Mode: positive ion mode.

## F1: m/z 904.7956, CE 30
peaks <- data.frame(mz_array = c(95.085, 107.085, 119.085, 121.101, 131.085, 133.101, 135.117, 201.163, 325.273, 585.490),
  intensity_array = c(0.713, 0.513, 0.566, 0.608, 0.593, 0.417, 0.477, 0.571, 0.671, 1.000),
  ann = c("C7H11+", "C8H11+", "C9H11+", "C9H13+", "C10H11+", "C10H13+", "C10H15+", "C15H21+", "C20H37O3+", NA))
Result: Ion formula C56H106NO7+; adduct and structure open. Likely class: Glycerolipids. This scan alone may not settle the call. Estimated probability 0.94. The spectrum may be mixed. It comes off at 1211 s.

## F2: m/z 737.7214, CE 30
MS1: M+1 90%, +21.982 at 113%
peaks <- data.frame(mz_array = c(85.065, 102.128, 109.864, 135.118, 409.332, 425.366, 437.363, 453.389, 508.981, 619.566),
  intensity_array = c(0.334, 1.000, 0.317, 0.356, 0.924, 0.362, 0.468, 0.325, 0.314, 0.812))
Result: Best ion formula, uncertain: C47H94NO4+. The selected precursor is its M+1 isotope peak. It comes off at 1211 s.

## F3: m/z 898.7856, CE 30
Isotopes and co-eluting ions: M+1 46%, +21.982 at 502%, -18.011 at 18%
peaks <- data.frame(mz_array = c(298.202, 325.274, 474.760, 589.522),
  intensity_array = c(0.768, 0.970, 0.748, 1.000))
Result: Best ion formula, uncertain: C57H104NO6+. It comes off at 1212 s.

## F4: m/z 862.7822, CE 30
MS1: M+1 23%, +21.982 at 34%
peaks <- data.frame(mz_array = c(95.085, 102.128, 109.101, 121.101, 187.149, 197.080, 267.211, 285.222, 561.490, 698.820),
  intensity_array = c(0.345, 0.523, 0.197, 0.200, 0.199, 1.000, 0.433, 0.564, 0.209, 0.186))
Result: Small ions: 121.101 C9H13+, 109.101 C8H13+, 102.128 C6H16N+. No confident formula. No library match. It comes off at 1213 s.

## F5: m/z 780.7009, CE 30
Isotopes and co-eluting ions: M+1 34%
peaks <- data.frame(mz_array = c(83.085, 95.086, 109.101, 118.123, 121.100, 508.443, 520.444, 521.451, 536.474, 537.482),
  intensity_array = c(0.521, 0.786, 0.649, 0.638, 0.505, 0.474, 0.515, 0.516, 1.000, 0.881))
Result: Small ions: 109.101 C8H13+, 95.086 C7H11+, 83.085 C6H11+. No confident formula. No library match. It comes off at 1214 s.

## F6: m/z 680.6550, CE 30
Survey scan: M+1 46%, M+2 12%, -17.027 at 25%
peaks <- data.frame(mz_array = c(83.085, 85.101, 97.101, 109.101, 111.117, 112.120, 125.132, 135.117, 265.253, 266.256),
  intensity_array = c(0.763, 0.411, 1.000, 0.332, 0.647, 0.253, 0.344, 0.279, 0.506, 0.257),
  ann = c("C6H11+", "C6H13+", "C7H13+", "C8H13+", "C8H15+", NA, "C9H17+", "C10H15+", NA, NA))
Result: C43H86NO4+; most likely C43H82O4 as [M+NH4]+. No structure assigned. Estimated probability 0.85. It comes off at 1214 s.

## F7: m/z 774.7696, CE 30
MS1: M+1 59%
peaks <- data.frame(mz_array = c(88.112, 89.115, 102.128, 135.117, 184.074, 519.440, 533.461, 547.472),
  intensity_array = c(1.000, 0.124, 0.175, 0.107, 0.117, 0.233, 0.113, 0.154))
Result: Small ions: 102.128 C6H16N+, 88.112 C5H14N+. No confident formula. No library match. It comes off at 1214 s.

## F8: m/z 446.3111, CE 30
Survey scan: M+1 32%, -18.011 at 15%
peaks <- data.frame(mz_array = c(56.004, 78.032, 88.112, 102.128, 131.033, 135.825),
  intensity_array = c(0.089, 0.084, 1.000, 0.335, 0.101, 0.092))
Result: Candidate ion formulas, none certain: C23H44NO7+ (57% of fragment height). If C23H44NO7+: assigned ions: 131.033 C5H7O4+, 102.128 C6H16N+, 88.112 C5H14N+. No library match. It comes off at 1214 s.

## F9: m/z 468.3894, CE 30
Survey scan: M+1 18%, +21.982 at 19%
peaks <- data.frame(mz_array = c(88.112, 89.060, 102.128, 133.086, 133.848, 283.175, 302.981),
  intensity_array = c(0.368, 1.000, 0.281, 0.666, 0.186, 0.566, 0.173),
  ann = c(NA, NA, NA, NA, NA, "C12H27O7+", NA))
Result: Best ion formula, uncertain: C24H54NO7+. Estimated probability 0.77. It comes off at 1214 s.

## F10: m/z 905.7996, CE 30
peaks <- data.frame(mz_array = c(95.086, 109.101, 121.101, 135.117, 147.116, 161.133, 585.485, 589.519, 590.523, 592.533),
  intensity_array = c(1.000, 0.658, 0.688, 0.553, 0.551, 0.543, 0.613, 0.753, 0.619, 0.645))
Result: Ion formula C56H106NO7+; adduct and structure open. Likely class: Glycerolipids. The selected precursor is its M+1 isotope peak. Estimated probability 0.94. The spectrum may be mixed. It comes off at 1214 s.

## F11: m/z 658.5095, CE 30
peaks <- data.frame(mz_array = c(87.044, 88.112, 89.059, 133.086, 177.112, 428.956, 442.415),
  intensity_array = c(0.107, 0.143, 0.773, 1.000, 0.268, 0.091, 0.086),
  ann = c("C4H7O2+", NA, "C4H9O2+", "C6H13O3+", "C8H17O4+", NA, NA))
Result: C33H72NO11+; most likely C33H68O11 as [M+NH4]+. No structure assigned. Estimated probability 0.77. It comes off at 1214 s.
Candidates for C33H68O11 [M+NH4]+, with the chance of each: C13-Alcohol-10-ethoxylate, CCCCCCCCCCCCCOCCOCCOCCOCCOCCOCCOCCOCCOCCOCCO: 0.23; CCCCCCCCCCCC(C)OCCOCCOCCOCCOCCOCCOCCOCCOCCOCCO: 0.20; CC(C)CCCCCCCCCCOCCOCCOCCOCCOCCOCCOCCOCCOCCOCCO: 0.05; other: 0.52

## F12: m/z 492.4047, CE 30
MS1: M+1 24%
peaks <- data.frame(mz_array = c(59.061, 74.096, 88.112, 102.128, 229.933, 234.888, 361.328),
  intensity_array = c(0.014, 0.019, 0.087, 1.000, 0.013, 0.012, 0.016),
  ann = c(NA, NA, "C5H14N+", "C6H16N+", NA, NA, NA))
Result: Best ion formula, uncertain: C30H54NO4+. Estimated probability 0.65. It comes off at 1215 s.

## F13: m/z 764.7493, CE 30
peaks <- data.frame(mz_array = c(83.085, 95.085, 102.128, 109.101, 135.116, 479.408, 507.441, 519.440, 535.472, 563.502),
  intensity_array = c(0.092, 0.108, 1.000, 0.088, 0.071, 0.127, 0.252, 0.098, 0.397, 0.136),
  ann = c("C6H11+", "C7H11+", NA, "C8H13+", "C10H15+", NA, NA, NA, NA, NA))
Result: Best ion formula, uncertain: C49H98NO4+. Estimated probability 0.52. The spectrum may be mixed. It comes off at 1215 s.

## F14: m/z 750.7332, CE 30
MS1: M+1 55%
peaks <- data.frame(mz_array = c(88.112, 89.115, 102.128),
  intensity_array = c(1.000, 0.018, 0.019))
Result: Best ion formula, uncertain: C48H96NO4+. This scan alone may not settle the call. Estimated probability 0.84. It comes off at 1217 s.

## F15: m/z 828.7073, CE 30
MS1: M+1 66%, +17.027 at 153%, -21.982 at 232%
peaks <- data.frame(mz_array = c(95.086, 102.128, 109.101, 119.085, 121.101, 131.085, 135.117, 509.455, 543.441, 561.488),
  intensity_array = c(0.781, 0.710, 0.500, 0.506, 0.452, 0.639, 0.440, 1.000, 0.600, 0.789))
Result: Small ions: 131.085 C10H11+, 121.101 C9H13+, 119.085 C9H11+, 109.101 C8H13+, 102.128 C6H16N+, 95.086 C7H11+. No confident formula. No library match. It comes off at 1217 s.

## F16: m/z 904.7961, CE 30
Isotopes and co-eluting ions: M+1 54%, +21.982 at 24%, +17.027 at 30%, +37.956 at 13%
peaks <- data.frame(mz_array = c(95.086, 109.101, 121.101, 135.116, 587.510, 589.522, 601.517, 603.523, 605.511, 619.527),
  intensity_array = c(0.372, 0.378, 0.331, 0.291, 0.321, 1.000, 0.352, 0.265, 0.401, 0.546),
  ann = c("C7H11+", "C8H13+", "C9H13+", "C10H15+", NA, NA, "C39H69O4+", NA, NA, "C39H71O5+"))
Result: Ion formula C56H106NO7+; adduct and structure open. Estimated probability 0.96. It comes off at 1217 s.

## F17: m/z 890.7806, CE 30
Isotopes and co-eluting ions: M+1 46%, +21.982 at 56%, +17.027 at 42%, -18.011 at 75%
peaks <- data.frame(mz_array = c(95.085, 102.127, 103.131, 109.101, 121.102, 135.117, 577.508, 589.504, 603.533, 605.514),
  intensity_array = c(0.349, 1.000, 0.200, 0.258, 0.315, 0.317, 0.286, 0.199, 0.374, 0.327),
  ann = c("C7H11+", NA, NA, "C8H13+", "C9H13+", "C10H15+", NA, "C34H69O7+", "C39H71O4+", "C38H69O5+"))
Result: Ion formula C55H104NO7+; adduct and structure open. Likely class: Glycerolipids. This scan alone may not settle the call. Estimated probability 0.92. It comes off at 1217 s.

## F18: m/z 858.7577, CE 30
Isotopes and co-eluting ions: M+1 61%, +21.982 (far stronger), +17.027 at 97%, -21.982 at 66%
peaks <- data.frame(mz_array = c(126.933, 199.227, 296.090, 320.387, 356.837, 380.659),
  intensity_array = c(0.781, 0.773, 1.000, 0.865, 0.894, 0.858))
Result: Best ion formula, uncertain: C54H100NO6+. This scan alone may not settle the call. Much of the strong signal is not assigned to this ion. It comes off at 1217 s.

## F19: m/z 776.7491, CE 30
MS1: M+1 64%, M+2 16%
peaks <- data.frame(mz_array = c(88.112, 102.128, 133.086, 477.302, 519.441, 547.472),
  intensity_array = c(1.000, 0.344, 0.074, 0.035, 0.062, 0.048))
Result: Small ions: 102.128 C6H16N+, 88.112 C5H14N+. No confident formula. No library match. It comes off at 1218 s.

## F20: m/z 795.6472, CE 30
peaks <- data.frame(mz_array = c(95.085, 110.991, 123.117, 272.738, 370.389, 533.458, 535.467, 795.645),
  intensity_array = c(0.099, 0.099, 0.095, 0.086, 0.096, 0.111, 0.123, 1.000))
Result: Ion formula C49H88NaO6+; adduct and structure open. This scan alone may not settle the call. The spectrum may be mixed. It comes off at 1218 s.

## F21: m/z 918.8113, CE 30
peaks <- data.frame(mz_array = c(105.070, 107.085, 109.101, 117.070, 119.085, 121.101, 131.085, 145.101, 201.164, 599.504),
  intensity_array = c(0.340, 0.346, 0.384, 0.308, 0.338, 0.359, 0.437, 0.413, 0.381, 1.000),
  ann = c("C8H9+", "C8H11+", "C8H13+", "C9H9+", "C9H11+", "C9H13+", "C10H11+", "C11H13+", "C15H21+", NA))
Result: Ion formula C57H108NO7+; adduct and structure open. This scan alone may not settle the call. Estimated probability 0.96. The spectrum may be mixed. It comes off at 1218 s.

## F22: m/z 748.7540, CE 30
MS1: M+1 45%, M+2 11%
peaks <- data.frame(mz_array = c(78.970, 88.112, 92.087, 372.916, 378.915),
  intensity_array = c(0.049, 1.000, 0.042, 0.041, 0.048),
  ann = c(NA, "C5H14N+", NA, NA, NA))
Result: Best ion formula, uncertain: C49H98NO3+. This scan alone may not settle the call. Estimated probability 0.81. It comes off at 1218 s.

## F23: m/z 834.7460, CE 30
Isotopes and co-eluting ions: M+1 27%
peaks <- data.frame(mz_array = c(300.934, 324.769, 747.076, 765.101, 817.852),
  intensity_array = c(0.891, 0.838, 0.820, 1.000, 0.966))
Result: Best ion formula, uncertain: C52H98NO6+. The selected precursor is its M+2 isotope peak. It comes off at 1220 s.

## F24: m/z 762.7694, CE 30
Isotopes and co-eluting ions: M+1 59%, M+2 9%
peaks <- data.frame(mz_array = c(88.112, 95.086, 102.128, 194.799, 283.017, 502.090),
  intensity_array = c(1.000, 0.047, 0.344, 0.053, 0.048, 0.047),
  ann = c("C5H14N+", "C7H11+", "C6H16N+", NA, NA, NA))
Result: Best ion formula, uncertain: C50H100NO3+. This scan alone may not settle the call. Estimated probability 0.83. It comes off at 1220 s.

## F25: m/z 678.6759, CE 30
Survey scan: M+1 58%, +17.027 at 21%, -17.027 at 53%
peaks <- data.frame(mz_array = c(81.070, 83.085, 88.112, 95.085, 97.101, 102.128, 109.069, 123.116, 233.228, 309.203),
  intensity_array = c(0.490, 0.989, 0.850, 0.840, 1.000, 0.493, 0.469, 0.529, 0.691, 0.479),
  ann = c("C6H9+", "C6H11+", NA, "C7H11+", "C7H13+", NA, NA, "C9H15+", NA, NA))
Result: Best ion formula, uncertain: C44H88NO3+. Estimated probability 0.68. It comes off at 1220 s.

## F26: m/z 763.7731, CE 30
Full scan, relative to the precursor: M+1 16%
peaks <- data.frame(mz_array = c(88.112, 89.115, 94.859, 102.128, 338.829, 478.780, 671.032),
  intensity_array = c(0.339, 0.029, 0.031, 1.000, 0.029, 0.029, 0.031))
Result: Best ion formula, uncertain: C50H100NO3+. The selected precursor is its M+1 isotope peak. Estimated probability 0.83. It comes off at 1220 s.

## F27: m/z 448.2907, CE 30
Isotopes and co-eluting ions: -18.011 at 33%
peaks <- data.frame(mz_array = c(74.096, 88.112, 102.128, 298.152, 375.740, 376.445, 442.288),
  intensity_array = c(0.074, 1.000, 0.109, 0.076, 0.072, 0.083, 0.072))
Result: Small ions: 102.128 C6H16N+, 88.112 C5H14N+, 74.096 C4H12N+. Candidate ion formulas, none certain: C22H42NO8+ (59% of fragment height). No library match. It comes off at 1220 s.

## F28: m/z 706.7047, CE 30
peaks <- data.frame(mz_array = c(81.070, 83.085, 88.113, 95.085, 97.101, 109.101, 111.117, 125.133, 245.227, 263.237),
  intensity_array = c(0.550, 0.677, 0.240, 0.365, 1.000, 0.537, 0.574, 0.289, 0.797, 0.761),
  ann = c("C6H9+", "C6H11+", NA, "C7H11+", "C7H13+", "C8H13+", "C8H15+", "C9H17+", "C18H29+", "C18H31O+"))
Result: Best ion formula, uncertain: C46H92NO3+. This scan alone may not settle the call. Estimated probability 0.77. The spectrum may be mixed. It comes off at 1220 s.

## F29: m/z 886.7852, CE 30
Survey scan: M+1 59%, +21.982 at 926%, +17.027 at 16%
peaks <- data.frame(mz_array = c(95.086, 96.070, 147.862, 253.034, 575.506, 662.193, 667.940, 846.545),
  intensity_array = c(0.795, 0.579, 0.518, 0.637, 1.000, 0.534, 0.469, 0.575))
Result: Best ion formula, uncertain: C56H104NO6+. It comes off at 1221 s.

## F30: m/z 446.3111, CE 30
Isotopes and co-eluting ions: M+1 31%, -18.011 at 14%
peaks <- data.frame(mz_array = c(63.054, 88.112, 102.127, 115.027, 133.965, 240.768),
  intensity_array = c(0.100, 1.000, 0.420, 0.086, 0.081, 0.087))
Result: Candidate ion formulas, none certain: C23H44NO7+ (58% of fragment height). If C23H44NO7+: main product ions: 102.127 C6H16N+, 88.112 C5H14N+. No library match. It comes off at 1221 s.

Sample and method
Organism or sample type: Caenorhabditis elegans
Acquired on: Thermo Orbitrap ID-X Tribrid
Medium: NGM plates with OP50, 51 mM NaCl
Time: day 1 adult
Material: whole worms (day 1 adults)
Method: positive mode lipidomics, C18
Genotype: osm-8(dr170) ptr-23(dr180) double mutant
Sample: sample source: C.Elegans tissue
Data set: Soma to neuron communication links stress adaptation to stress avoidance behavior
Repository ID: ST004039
